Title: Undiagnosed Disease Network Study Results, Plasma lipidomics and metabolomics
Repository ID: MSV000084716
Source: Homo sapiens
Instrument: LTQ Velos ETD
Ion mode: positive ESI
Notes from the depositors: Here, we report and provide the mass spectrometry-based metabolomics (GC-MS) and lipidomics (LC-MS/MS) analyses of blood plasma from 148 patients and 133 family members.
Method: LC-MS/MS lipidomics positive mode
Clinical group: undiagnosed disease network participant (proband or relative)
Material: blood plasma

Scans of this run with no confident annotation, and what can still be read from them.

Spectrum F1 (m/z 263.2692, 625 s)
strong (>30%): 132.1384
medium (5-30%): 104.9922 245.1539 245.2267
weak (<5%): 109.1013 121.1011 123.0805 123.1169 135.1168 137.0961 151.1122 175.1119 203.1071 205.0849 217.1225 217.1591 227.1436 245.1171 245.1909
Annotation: Ion formula probably C14H35N2O2+.
Fragment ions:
- 132.1384 C7H18NO+ (C7H17NO lost)

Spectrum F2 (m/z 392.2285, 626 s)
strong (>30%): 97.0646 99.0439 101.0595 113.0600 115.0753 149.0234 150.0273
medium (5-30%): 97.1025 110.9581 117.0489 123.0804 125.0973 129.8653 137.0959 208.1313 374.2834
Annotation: Ion formula probably C18H34NO8+. A better scan would help confirm this.
Fragment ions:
- 97.0646 C6H9O+
- 99.0439 C5H7O2+
- 101.0595 C5H9O2+
- 113.0600 C6H9O2+
- 115.0753 C6H11O2+
- 123.0804 C8H11O+
- 137.0959 C9H13O+
- 149.0234 C8H5O3+

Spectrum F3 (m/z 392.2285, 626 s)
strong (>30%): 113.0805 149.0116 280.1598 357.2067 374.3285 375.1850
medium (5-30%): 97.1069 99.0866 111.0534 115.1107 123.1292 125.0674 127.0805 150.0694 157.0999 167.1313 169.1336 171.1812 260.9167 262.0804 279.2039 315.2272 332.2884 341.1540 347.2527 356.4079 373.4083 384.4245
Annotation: Ion formula probably C18H34NO8+. A better scan would help confirm this.

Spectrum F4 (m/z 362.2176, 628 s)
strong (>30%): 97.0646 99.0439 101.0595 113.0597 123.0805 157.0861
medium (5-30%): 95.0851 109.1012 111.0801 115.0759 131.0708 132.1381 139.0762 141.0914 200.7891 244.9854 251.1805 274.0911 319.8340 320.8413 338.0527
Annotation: Likely formula C17H28O7 ([M+NH4]+, ion C17H32NO7+).
Fragment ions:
- 95.0851 C7H11+
- 97.0646 C6H9O+
- 99.0439 C5H7O2+
- 101.0595 C5H9O2+
- 109.1012 C8H13+
- 111.0801 C7H11O+
- 113.0597 C6H9O2+
- 115.0759 C6H11O2+
- 123.0805 C8H11O+
- 131.0708 C6H11O3+
- 139.0762 C8H11O2+
- 141.0914 C8H13O2+
- 157.0861 C8H13O3+

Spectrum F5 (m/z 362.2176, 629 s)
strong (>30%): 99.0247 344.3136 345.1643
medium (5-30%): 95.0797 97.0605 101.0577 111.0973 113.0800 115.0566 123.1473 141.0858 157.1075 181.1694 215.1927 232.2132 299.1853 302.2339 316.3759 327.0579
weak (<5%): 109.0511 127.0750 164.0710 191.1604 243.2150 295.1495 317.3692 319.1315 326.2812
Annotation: Ion formula C17H32NO7+; adduct and structure open. A better scan would help confirm this.

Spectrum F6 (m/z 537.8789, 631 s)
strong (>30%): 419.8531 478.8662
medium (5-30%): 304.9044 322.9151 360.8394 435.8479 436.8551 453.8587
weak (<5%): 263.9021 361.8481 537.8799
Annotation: Likely inorganic or metal-containing ion.

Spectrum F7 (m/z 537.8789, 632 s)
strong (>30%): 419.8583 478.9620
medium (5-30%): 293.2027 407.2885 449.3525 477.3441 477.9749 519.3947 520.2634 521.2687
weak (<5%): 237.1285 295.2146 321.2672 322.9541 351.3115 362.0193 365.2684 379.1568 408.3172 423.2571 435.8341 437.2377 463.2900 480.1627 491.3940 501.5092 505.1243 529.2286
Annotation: Likely inorganic or metal-containing ion. A better scan would help confirm this.

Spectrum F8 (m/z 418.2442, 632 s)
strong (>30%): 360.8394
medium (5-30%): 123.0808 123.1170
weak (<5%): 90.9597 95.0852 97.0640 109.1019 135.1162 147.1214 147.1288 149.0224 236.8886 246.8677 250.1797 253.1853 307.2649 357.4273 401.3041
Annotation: Fragments with one fitting formula: 123.1170 C9H15+, 123.0808 C8H11O+.

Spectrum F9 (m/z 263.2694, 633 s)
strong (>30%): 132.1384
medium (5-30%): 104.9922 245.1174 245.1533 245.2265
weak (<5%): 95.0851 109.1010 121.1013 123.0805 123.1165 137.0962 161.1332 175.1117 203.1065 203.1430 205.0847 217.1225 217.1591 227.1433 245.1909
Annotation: Ion formula probably C14H35N2O2+.
Fragment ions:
- 132.1384 C7H18NO+ (C7H17NO lost)

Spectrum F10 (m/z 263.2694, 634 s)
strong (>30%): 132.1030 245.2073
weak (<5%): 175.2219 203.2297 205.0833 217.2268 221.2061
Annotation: Ion formula probably C14H35N2O2+. A better scan would help confirm this.

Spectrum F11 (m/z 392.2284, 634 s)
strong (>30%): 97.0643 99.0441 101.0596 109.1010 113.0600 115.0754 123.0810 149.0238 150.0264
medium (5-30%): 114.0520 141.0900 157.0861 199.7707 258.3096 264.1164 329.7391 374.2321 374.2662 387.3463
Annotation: Ion formula probably C18H34NO8+. A better scan would help confirm this.
Fragment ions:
- 97.0643 C6H9O+
- 99.0441 C5H7O2+
- 101.0596 C5H9O2+
- 109.1010 C8H13+
- 113.0600 C6H9O2+
- 115.0754 C6H11O2+
- 123.0810 C8H11O+
- 149.0238 C8H5O3+
- 157.0861 C8H13O3+

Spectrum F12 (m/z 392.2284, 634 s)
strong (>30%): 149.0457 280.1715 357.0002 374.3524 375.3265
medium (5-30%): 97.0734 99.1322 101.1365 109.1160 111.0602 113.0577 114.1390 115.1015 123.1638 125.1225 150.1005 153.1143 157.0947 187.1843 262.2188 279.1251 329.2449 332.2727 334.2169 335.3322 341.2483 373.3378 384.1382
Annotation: Ion formula probably C18H34NO8+. A better scan would help confirm this.

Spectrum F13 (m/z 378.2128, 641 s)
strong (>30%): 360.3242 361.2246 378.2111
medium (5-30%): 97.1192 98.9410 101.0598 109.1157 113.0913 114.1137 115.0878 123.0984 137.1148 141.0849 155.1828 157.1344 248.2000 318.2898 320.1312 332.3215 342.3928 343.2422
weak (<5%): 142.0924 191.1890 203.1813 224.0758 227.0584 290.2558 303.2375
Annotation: Fragments with one fitting formula: 101.0598 C5H9O2+.

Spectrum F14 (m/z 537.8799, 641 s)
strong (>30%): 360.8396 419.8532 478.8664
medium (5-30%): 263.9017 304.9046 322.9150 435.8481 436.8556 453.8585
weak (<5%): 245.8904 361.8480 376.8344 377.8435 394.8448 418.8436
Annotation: Likely inorganic or metal-containing ion.

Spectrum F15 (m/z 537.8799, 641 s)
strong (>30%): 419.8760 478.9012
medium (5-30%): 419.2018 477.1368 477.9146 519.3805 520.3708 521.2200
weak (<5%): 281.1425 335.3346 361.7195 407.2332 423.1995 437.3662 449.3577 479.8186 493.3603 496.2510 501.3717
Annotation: Likely inorganic or metal-containing ion.

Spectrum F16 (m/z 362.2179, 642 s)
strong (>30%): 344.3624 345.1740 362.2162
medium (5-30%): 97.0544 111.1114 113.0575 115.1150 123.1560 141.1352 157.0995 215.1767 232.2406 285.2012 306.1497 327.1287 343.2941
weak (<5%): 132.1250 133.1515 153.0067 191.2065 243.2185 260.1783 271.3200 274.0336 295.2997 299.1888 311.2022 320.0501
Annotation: Ion formula probably C17H32NO7+. A better scan would help confirm this.

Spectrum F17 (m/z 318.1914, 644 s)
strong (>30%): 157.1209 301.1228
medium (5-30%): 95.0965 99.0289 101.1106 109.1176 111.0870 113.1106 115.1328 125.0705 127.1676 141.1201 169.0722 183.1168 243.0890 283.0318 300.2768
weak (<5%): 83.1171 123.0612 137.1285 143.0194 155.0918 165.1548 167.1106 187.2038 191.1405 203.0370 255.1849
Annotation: Ion formula C15H28NO6+; adduct and structure open. A better scan would help confirm this.

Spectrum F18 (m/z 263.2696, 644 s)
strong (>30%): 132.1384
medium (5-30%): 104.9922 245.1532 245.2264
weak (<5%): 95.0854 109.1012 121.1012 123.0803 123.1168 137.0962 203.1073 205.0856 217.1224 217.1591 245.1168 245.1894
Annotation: Ion formula probably C14H35N2O2+.
Fragment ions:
- 132.1384 C7H18NO+ (C7H17NO lost)

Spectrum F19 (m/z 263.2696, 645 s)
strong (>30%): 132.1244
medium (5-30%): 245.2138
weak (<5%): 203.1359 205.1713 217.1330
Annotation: Ion formula probably C14H35N2O2+. A better scan would help confirm this.
